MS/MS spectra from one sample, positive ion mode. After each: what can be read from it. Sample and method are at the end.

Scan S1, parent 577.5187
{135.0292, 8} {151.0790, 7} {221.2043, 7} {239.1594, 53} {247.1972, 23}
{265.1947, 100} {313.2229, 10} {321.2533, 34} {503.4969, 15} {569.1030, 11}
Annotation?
Tentative composition C37H69O4+. A better scan would help confirm this. Observed at 4422 s.

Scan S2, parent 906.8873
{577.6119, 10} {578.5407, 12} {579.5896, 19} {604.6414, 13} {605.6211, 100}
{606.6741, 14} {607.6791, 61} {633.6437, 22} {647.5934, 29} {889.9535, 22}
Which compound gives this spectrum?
Tentative composition C58H116NO5+. A better scan would help confirm this. Observed at 4454 s.

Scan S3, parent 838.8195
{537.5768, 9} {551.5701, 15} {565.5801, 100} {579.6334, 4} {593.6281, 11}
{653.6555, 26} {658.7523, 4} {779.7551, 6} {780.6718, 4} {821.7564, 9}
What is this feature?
Tentative composition C53H108NO5+. A better scan would help confirm this. Estimated probability 0.70. Observed at 4391 s.

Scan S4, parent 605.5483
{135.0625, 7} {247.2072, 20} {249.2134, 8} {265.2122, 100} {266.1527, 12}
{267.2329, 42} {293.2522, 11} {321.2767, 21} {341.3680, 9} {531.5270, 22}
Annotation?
Tentative composition C39H73O4+. Observed at 4444 s.

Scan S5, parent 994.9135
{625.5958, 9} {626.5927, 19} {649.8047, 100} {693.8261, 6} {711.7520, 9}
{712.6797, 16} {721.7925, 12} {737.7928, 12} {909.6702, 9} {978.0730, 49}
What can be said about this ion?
Tentative composition C63H121NNaO5+. Another ion of the same compound would help confirm this. Observed at 4442 s.

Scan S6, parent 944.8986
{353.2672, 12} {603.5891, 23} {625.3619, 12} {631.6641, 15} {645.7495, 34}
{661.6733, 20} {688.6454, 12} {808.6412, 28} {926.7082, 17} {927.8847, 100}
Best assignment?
Tentative composition C61H118NO5+. Observed at 4379 s.

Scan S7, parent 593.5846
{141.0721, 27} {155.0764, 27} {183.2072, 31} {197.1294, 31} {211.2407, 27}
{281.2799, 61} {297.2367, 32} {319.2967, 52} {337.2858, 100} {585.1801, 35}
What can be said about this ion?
Tentative composition C39H77O3+. A better scan would help confirm this. Some main peaks are unassigned, so the spectrum may be mixed. Observed at 4488 s.

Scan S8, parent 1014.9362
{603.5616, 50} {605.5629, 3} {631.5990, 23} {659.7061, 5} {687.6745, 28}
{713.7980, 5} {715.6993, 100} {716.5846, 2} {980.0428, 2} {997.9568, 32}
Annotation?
Tentative composition C65H124NO6+. A better scan would help confirm this. Observed at 4402 s.

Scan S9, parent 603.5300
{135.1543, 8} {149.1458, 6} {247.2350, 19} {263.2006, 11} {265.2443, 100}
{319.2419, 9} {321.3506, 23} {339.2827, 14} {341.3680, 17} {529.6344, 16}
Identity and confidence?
Ion formula C39H71O4+; adduct and structure open. A better scan would help confirm this. Some main peaks are unassigned, so the spectrum may be mixed. Observed at 4452 s.

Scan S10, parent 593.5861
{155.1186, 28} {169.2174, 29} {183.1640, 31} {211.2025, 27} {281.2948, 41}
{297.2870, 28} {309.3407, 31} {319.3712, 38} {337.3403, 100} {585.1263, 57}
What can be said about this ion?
Tentative composition C39H77O3+. A better scan would help confirm this. Some main peaks are unassigned, so the spectrum may be mixed. Observed at 4420 s.

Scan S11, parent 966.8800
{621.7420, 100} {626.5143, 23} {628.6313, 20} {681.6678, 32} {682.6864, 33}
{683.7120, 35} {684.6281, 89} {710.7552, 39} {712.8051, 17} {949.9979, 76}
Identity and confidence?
Tentative composition C61H117NNaO5+. Another ion of the same compound would help confirm this. Observed at 4372 s.

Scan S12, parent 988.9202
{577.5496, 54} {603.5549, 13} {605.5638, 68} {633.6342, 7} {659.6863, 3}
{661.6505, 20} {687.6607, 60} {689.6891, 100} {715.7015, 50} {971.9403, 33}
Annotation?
Tentative composition C63H122NO6+. Observed at 4410 s.

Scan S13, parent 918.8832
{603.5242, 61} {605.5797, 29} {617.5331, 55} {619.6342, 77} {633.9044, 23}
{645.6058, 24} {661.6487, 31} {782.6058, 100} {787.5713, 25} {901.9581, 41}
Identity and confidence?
Tentative composition C59H116NO5+. Observed at 4382 s.

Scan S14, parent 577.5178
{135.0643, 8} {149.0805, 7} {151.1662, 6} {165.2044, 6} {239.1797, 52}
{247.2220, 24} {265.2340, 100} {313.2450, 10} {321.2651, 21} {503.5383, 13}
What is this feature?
Ion formula C37H69O4+; adduct and structure open. A better scan would help confirm this. Observed at 4354 s.

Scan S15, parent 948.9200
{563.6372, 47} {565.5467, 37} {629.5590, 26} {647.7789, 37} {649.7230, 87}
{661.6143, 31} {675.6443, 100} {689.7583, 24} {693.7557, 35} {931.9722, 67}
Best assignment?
Tentative composition C61H120NO5+. The selected precursor is its M+2 isotope peak. Observed at 4447 s.

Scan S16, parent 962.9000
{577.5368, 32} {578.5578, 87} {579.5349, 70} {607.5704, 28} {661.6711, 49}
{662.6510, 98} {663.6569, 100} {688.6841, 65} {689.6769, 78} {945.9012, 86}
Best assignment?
Tentative composition C61H118NO6+. The selected precursor is its M+2 isotope peak. Observed at 4349 s.

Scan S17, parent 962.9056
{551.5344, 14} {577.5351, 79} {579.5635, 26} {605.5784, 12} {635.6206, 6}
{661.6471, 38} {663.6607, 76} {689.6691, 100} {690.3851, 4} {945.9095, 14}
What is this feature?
Tentative composition C61H120NO6+. A better scan would help confirm this. Estimated probability 0.88. Observed at 4439 s.

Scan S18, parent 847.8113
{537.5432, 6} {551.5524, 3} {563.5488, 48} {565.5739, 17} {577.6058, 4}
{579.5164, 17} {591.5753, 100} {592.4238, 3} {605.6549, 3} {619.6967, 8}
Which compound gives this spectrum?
Tentative composition C55H107O5+. Observed at 4350 s.

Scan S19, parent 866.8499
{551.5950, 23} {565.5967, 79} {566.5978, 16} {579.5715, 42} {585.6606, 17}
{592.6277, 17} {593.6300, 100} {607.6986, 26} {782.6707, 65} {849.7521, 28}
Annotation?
Tentative composition C55H112NO5+. A better scan would help confirm this. Observed at 4473 s.

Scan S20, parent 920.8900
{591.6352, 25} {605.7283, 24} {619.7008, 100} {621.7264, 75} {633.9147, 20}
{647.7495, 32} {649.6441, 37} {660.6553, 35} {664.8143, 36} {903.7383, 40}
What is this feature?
Tentative composition C59H116NO5+. The selected precursor is its M+2 isotope peak. Observed at 4392 s.

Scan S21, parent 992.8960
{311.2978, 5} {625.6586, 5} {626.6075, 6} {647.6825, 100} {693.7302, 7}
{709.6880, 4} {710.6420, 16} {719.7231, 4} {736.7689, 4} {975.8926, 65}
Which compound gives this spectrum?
Tentative composition C65H118NO5+. A better scan would help confirm this. Observed at 4361 s.

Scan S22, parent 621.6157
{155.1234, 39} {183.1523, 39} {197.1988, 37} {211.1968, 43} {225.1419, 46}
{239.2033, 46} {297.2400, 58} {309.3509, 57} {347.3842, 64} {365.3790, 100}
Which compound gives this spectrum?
Tentative composition C41H81O3+. Some main peaks are unassigned, so the spectrum may be mixed. Observed at 4490 s.

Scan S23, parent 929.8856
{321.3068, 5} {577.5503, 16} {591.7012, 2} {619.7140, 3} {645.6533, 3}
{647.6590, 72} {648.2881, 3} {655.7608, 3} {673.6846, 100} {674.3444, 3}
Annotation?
Tentative composition C61H117O5+. Observed at 4458 s.

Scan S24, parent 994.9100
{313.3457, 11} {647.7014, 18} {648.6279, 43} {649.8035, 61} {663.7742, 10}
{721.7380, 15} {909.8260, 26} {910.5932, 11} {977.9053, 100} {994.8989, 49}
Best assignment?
Tentative composition C65H120NO5+. Another ion of the same compound would help confirm this. Observed at 4358 s.

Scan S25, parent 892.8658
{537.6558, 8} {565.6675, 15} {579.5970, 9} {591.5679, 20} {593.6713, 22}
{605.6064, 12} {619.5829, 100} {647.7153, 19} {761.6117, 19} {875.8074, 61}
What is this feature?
Tentative composition C57H114NO5+. Some main peaks are unassigned, so the spectrum may be mixed. Observed at 4409 s.

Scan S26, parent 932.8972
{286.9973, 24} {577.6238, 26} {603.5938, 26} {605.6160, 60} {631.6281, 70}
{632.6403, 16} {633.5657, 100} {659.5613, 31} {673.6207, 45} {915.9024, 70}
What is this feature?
Likely formula C60H117NO5 ([M+H]+, ion C60H118NO5+). Observed at 4430 s.

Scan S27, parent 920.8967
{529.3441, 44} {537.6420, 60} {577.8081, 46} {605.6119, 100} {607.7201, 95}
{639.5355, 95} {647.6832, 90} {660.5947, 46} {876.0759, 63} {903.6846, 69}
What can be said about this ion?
Tentative composition C59H118NO5+. A better scan would help confirm this. Observed at 4469 s.

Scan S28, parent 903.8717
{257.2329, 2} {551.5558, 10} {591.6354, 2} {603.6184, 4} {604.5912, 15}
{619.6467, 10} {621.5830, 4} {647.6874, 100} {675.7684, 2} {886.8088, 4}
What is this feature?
Tentative composition C59H115O5+. Another ion of the same compound would help confirm this. Observed at 4489 s.

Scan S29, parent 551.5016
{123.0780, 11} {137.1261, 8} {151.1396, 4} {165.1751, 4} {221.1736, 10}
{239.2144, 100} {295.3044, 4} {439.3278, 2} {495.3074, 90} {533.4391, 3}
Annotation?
Tentative composition C35H67O4+. A better scan would help confirm this. Observed at 4406 s.

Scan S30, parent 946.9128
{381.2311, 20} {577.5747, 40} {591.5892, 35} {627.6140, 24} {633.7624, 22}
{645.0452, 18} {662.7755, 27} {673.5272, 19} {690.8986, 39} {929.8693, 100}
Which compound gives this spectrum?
Tentative composition C61H120NO5+. A better scan would help confirm this. Observed at 4446 s.

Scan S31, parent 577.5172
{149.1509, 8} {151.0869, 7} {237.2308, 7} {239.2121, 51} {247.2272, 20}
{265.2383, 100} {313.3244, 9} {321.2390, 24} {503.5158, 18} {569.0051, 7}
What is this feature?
Mass differences fit C2H2O3 to 503.5158. Ion formula C37H69O4+; adduct and structure open. A better scan would help confirm this. Observed at 4493 s.

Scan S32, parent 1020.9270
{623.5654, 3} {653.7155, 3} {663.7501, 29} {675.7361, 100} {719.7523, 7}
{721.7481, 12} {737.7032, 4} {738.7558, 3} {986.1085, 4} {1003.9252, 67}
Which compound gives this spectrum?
Tentative composition C67H122NO5+. Another ion of the same compound would help confirm this. Estimated probability 0.58. Observed at 4432 s.

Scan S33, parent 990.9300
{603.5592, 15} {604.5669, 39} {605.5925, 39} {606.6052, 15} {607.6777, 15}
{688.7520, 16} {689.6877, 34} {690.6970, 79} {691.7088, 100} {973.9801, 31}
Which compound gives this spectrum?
Tentative composition C63H122NO6+. The selected precursor is its M+2 isotope peak. Observed at 4425 s.

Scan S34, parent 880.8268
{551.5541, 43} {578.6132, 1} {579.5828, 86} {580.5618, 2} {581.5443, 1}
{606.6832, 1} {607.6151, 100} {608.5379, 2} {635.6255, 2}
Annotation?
Tentative composition C55H110NO6+. Observed at 4367 s.

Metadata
Sample origin: Homo sapiens
MS platform: LTQ Orbitrap Velos
Preparation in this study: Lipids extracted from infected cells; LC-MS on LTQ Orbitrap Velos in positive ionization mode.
Material: cells
Treatment: icSARS-CoV infection
Time: 72 h post-infection
Dose: MOI 5
Strain: 2B4
Method: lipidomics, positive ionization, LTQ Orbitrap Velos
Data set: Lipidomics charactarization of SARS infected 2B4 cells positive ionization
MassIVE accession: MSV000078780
